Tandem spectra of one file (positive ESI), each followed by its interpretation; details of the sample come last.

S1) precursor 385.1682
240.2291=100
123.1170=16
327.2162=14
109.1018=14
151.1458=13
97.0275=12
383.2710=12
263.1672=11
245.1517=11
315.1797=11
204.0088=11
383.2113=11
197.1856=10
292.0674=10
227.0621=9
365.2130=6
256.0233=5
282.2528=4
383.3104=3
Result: By mass alone: 123.1170 C9H15+, 109.1018 C8H13+. RT 271 s.

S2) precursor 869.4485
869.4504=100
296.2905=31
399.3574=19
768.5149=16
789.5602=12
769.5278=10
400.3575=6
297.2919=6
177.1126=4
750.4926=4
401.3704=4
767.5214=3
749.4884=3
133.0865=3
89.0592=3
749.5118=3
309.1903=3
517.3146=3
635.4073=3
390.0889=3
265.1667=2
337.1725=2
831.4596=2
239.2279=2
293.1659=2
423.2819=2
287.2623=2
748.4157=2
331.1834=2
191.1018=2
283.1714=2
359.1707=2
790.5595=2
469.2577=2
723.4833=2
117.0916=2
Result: By mass alone: 117.0916 C6H13O2+, 89.0592 C4H9O2+. RT 351 s.

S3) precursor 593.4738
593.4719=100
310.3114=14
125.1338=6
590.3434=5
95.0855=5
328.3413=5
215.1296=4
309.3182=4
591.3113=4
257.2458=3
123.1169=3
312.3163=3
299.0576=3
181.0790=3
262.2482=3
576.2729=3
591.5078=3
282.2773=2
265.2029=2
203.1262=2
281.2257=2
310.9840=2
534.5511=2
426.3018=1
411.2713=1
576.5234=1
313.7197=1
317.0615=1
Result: By mass alone: 123.1169 C9H15+, 95.0855 C7H11+. RT 589 s.

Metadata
Source: Homo sapiens
Instrument: maXis
Preparation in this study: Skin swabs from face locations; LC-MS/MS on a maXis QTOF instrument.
Treatment: Colgate facial cleanser
Material: facial skin swab
Time: day 1, 0 hours after first use
Data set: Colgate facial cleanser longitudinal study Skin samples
Keywords: Facial cleanser, skin, temporal
MassIVE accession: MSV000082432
